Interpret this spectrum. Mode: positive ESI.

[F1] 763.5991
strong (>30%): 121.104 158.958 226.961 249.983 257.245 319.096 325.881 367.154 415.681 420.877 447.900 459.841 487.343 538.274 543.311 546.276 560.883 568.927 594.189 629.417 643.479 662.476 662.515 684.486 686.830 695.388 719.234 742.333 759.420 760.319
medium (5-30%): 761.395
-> Best ion formula, uncertain: C41H84N2O8P+. RT 473 s.

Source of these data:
Sample origin: Cyanobacteria
Mass spectrometer: maXis
Preparation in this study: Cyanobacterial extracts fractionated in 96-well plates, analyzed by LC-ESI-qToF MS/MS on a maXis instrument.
This injection: method: LC-ESI-qToF MS/MS, maXis
Study: Cyanobacteria
